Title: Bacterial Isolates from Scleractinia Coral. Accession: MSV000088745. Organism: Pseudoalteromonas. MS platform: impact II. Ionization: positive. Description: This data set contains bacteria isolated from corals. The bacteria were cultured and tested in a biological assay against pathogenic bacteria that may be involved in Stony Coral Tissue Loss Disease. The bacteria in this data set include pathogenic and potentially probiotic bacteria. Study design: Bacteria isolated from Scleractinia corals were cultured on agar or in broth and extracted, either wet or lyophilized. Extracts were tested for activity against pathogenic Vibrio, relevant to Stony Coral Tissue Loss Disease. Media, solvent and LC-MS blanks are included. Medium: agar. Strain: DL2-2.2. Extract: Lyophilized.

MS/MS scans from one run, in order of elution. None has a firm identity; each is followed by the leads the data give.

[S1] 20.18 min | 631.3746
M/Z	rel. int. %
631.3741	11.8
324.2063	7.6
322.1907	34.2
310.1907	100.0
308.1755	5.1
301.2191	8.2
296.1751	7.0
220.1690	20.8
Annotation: Best ion formula, uncertain: C39H47N6O2+.
Assigned peaks: 631.3741: C39H47N6O2+ (precursor); 324.2063: C20H26N3O+; 322.1907: C20H24N3O+; 310.1907: C19H24N3O+; 308.1755: C19H22N3O+; 296.1751: C18H22N3O+; 220.1690: C14H22NO+

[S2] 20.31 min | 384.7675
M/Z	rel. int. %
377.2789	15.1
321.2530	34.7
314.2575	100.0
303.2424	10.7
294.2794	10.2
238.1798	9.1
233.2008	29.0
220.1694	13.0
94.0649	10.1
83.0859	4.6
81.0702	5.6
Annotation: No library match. No formula scored well. Low-mass fragments fit 94.0649 C6H8N+, 81.0702 C6H9+.

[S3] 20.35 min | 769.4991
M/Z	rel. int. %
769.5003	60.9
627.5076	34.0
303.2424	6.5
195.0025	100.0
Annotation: Best ion formula, uncertain: C40H75NaO10P+.
Assigned peaks: 769.5003: C40H75NaO10P+ (precursor); 195.0025: C3H9NaO6P+

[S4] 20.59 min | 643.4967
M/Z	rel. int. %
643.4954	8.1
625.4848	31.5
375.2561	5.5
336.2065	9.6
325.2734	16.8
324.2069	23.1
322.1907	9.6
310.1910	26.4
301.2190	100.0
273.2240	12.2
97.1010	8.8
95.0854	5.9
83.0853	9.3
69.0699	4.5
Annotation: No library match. No formula scored well. Precursor loses H2O to 625.4848. Low-mass fragments fit 97.1010 C7H13+, 95.0854 C7H11+, 83.0853 C6H11+.

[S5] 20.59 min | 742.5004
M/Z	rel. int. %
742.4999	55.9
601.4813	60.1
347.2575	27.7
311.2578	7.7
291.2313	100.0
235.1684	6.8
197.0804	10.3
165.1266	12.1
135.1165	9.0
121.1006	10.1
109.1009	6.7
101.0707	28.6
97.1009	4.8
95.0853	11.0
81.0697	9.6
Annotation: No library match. No formula scored well. Precursor loses C2H8NO4P to 601.4813. Low-mass fragments fit 135.1165 C10H15+, 121.1006 C9H13+, 109.1009 C8H13+, 101.0707 C4H9N2O+, 95.0853 C7H11+, 81.0697 C6H9+.

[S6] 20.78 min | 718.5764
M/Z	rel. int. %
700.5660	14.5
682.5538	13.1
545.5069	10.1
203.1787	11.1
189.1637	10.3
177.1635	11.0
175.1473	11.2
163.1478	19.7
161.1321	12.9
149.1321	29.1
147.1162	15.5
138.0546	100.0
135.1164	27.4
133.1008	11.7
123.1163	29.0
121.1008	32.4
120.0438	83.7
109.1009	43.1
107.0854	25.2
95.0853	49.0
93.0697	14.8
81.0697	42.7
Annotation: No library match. Tentative formulas, best first: C40H81NO7P+ 0.67; C47H76NO4+ 0.15. The first would be C40H80NO7P as [M+H]+. Under C40H81NO7P+: assigned ions: 700.5660 C40H79NO6P+, 682.5538 C40H77NO5P+, 545.5069 C33H70O3P+, 203.1787 C15H23+, 189.1637 C14H21+, 177.1635 C13H21+, 175.1473 C13H19+, 163.1478 C12H19+, 161.1321 C12H17+, 149.1321 C11H17+, 147.1162 C11H15+, 138.0546 C7H8NO2+, 135.1164 C10H15+, 133.1008 C10H13+, 123.1163 C9H15+, 121.1008 C9H13+, 120.0438 C7H6NO+, 109.1009 C8H13+, 107.0854 C8H11+, 95.0853 C7H11+, 93.0697 C7H9+, 81.0697 C6H9+. Precursor loses H2O to 700.5660, 2 H2O to 682.5538.

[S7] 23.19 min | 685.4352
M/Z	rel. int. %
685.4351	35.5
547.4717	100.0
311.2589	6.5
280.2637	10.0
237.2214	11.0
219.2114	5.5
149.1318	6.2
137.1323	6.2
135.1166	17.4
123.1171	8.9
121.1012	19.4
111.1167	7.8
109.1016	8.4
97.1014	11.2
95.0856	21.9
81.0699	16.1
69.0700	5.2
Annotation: Best ion formula, uncertain: C42H63NaO4P+. This ion alone may not settle the call.

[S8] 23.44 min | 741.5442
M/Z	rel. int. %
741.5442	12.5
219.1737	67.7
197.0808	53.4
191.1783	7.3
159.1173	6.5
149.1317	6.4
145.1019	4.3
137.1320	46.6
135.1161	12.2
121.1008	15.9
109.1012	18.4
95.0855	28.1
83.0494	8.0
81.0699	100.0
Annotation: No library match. Tentative formulas, best first: C49H73O5+ 0.60. The first would be C49H72O5 as [M+H]+. Under C49H73O5+: fragments: 219.1737 C15H23O+, 197.0808 C10H13O4+, 191.1783 C14H23+, 159.1173 C12H15+, 149.1317 C11H17+, 145.1019 C11H13+, 137.1320 C10H17+, 135.1161 C10H15+, 121.1008 C9H13+, 109.1012 C8H13+, 95.0855 C7H11+, 83.0494 C5H7O+, 81.0699 C6H9+.

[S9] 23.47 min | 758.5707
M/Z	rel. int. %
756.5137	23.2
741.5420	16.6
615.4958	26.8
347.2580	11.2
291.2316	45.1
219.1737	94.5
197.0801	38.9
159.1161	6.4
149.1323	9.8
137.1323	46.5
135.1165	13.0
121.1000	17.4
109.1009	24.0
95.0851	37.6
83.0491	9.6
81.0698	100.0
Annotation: Best ion formula, uncertain: C42H81NO8P+. Class: Glycerophospholipids. This scan alone may not settle the call.
Assigned peaks: 741.5420: C42H78O8P+ (NH3 lost); 615.4958: C39H67O5+ (C3H14NO3P lost); 347.2580: C22H35O3+; 291.2316: C19H31O2+; 219.1737: C15H23O+; 197.0801: C10H13O4+; 159.1161: C12H15+; 149.1323: C11H17+; 137.1323: C10H17+; 135.1165: C10H15+; 109.1009: C8H13+; 95.0851: C7H11+; 83.0491: C5H7O+; 81.0698: C6H9+
